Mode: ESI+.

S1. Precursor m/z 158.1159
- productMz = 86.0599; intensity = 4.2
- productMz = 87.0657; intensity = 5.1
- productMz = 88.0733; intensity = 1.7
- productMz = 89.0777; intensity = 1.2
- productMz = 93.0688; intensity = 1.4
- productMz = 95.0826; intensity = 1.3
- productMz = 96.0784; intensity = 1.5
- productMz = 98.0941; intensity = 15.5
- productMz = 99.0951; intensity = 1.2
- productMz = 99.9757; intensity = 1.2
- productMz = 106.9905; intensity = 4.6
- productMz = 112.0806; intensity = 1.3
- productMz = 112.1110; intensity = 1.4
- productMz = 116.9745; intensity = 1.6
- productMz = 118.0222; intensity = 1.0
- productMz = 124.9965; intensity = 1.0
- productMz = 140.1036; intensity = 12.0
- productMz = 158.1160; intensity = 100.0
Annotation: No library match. Formula: undetermined. Precursor loses C2H4O2 to 98.0941. By mass alone: 112.1110 C7H14N+, 86.0599 C4H8NO+. Elutes at 113 s.

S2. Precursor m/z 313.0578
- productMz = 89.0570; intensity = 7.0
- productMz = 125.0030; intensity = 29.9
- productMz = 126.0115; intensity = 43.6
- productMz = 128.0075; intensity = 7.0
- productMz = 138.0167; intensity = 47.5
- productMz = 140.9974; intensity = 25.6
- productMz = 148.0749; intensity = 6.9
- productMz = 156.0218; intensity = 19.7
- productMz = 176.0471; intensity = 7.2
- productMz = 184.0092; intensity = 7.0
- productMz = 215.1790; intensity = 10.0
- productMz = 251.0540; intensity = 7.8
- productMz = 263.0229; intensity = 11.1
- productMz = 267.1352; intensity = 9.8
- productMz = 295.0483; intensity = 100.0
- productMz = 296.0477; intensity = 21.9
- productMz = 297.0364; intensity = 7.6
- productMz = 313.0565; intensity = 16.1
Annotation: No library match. Tentative formulas, best first: C9H14N4NaO5S+ (score 0.15, explains 69%). Elutes at 147 s.

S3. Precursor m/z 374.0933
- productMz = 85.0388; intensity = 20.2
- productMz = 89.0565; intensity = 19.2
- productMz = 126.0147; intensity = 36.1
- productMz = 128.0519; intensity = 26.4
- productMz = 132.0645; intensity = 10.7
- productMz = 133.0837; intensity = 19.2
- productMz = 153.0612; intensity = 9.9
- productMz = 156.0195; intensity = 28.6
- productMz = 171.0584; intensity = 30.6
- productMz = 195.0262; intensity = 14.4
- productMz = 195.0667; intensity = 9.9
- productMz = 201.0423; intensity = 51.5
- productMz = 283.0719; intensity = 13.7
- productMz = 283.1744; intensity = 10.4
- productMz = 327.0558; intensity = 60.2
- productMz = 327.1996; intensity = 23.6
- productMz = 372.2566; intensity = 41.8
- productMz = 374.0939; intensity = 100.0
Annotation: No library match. Formula: undetermined. By mass alone: 132.0645 C5H10NO3+, 85.0388 C3H5N2O+. Elutes at 148 s.

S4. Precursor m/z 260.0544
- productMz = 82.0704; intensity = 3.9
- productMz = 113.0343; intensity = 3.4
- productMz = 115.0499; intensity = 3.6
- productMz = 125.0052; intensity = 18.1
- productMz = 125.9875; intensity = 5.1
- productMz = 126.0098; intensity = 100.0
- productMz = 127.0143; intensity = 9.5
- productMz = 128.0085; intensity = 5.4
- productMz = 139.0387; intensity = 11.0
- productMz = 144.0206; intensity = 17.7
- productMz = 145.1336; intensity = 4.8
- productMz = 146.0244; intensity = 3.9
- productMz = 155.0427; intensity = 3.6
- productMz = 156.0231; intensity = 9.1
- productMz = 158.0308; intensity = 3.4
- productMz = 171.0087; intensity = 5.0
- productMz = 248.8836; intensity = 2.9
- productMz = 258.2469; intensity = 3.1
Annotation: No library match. Formula: undetermined. Elutes at 49 s.

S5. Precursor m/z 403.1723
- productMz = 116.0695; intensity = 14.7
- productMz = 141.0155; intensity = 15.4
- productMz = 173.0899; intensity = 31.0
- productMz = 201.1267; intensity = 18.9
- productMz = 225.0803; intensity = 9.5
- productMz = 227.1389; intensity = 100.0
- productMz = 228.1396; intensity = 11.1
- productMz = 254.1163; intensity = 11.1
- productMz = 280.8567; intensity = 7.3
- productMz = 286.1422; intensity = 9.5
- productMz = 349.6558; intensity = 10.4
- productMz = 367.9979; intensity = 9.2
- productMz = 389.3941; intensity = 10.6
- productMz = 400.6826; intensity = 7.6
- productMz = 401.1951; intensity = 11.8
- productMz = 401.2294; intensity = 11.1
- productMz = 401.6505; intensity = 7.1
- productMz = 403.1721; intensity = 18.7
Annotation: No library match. Formula: undetermined. Precursor loses C6H8O6 to 227.1389. By mass alone: 116.0695 C5H10NO2+. Elutes at 139 s.

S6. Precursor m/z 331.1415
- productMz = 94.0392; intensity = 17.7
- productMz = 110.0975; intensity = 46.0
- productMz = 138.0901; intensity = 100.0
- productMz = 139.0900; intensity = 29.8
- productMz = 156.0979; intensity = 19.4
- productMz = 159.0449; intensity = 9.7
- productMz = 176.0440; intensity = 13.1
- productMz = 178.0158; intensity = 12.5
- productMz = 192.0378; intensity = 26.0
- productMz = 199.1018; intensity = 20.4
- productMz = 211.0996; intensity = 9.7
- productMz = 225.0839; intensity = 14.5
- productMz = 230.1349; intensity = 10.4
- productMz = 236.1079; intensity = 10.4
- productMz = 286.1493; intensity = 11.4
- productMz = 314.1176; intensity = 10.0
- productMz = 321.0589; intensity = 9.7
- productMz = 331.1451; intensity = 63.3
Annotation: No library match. Formula: undetermined. By mass alone: 94.0392 C4H4N3+. Elutes at 43 s.

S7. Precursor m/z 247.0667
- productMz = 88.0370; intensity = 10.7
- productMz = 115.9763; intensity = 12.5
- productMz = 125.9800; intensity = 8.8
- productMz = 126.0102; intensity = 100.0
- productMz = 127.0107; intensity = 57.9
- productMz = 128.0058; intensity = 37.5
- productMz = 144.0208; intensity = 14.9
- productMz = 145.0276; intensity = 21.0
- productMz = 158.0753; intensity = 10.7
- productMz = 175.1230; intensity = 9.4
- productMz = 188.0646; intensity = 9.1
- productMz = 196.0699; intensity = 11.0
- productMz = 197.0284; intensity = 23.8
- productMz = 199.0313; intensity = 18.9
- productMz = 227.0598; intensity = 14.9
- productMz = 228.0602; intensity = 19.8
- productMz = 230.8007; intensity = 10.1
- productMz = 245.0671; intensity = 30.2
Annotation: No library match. Formula: undetermined. Precursor loses HF to 227.0598. Elutes at 49 s.

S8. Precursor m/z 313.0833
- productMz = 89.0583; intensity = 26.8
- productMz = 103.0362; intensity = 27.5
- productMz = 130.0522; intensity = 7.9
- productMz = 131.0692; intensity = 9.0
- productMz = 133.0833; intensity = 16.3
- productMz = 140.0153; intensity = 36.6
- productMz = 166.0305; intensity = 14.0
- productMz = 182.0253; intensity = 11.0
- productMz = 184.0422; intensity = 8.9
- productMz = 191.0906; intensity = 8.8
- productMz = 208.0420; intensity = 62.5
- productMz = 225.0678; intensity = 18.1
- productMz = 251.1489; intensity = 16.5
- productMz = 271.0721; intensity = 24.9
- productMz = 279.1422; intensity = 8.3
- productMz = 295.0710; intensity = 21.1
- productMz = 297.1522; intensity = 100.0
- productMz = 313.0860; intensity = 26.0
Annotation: Composition C13H17N2O5S+; not identified further. Elutes at 139 s.

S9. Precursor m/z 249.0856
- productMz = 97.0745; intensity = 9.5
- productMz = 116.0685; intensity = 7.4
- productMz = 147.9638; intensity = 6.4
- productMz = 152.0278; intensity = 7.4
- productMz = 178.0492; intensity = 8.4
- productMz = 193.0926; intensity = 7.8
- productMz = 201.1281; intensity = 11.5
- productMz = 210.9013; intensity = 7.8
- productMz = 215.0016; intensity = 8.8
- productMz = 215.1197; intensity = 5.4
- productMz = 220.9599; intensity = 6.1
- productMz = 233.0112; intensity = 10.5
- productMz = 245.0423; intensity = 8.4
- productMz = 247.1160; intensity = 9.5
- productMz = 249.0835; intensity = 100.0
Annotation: Best ion formula, uncertain: C10H14N2NaO4+. This ion alone may not settle the call. Elutes at 83 s.

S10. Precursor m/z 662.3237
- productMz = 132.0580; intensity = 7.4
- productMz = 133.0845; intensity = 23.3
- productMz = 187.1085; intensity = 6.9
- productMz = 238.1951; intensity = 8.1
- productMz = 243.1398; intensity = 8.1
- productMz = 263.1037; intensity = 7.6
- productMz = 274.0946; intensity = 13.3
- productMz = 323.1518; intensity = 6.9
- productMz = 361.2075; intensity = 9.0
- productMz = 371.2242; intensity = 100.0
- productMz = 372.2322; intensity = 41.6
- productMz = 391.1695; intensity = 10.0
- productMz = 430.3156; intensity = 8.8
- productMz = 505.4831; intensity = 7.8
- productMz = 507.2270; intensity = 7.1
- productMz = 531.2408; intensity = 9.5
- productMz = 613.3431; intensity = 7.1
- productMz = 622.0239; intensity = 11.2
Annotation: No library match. Formula: undetermined. Elutes at 146 s.

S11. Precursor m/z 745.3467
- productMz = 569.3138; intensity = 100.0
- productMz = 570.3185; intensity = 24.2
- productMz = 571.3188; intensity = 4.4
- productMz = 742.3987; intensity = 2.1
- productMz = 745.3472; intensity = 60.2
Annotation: Likely formula C30H58O19 ([M+Na]+, ion C30H58NaO19+). This ion alone may not settle the call. Elutes at 175 s.
Annotated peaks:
569.3138 = C24H50NaO13+
745.3472 = C30H58NaO19+ precursor

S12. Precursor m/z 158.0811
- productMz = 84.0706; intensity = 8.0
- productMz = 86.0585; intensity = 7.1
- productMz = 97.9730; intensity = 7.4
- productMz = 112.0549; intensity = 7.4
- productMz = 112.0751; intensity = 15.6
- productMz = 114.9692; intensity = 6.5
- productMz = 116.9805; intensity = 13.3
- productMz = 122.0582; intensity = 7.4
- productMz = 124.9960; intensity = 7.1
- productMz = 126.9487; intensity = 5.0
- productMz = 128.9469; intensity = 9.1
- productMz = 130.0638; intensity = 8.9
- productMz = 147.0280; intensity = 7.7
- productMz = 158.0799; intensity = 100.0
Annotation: Likely formula C7H11NO3 ([M+H]+, ion C7H12NO3+). Elutes at 109 s.

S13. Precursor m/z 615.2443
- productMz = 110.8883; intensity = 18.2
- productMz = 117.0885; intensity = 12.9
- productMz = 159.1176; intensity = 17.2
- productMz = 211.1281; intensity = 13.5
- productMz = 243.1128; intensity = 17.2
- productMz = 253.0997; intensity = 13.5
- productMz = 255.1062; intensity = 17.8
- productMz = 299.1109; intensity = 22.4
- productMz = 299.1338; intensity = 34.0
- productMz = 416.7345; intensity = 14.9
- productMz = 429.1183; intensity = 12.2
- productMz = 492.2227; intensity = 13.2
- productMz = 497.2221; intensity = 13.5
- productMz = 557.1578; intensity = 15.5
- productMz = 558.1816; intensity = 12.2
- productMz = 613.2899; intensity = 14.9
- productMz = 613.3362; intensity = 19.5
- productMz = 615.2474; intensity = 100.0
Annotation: Best ion formula, uncertain: C33H35N4O8+. This scan alone may not settle the call. Elutes at 313 s.
Annotated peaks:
211.1281 = C7H19N2O5+
243.1128 = C14H15N2O2+
253.0997 = C20H13+
255.1062 = C9H19O8+
299.1109 = C14H19O7+
299.1338 = C12H19N4O5+
429.1183 = C23H17N4O5+
615.2474 = C33H35N4O8+ precursor

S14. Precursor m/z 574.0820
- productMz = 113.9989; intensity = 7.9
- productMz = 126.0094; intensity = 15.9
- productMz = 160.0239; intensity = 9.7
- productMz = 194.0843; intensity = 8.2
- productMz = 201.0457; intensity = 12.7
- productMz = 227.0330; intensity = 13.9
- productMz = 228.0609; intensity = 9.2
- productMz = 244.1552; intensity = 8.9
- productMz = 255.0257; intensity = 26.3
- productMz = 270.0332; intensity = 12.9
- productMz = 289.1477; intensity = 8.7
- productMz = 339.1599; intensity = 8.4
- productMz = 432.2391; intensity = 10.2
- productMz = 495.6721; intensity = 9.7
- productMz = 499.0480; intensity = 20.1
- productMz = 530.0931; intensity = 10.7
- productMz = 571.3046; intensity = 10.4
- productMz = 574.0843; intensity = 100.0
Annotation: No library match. Formula: undetermined. Precursor loses CO2 to 530.0931, C2H5NO2 to 499.0480. Elutes at 135 s.

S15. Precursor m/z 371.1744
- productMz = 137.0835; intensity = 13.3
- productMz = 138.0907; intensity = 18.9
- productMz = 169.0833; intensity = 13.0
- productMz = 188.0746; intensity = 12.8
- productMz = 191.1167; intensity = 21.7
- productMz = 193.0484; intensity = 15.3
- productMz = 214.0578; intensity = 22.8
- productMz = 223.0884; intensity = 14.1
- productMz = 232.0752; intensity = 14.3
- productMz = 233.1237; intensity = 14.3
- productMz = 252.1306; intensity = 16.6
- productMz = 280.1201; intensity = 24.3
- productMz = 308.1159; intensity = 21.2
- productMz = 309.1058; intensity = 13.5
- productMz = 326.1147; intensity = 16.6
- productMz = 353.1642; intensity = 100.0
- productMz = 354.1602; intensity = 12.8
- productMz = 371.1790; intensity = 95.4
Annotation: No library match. Formula: undetermined. Precursor loses H2O to 353.1642, C2H7N to 326.1147. Elutes at 136 s.

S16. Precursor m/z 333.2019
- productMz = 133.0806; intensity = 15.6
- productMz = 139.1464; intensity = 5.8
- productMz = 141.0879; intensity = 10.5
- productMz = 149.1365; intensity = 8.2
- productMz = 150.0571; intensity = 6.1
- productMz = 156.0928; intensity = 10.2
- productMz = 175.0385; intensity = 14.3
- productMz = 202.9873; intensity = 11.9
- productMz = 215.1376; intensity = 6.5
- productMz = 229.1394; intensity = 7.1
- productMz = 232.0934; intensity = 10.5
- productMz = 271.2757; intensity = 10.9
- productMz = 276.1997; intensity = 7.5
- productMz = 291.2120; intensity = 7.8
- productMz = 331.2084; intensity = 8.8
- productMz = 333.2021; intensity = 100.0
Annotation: Composition C18H30NaO4+; not identified further. This ion alone may not settle the call. Elutes at 344 s.

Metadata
Species: Homo sapiens
MS platform: maXis impact HD
Study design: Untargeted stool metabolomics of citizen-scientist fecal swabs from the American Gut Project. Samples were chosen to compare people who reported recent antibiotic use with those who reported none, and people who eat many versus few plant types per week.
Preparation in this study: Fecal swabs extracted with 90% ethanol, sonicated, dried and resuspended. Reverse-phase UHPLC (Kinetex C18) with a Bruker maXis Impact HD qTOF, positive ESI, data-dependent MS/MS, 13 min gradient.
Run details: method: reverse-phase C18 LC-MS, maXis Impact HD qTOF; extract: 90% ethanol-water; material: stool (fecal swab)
Dataset: American Gut Phase 1 - Metabolomics
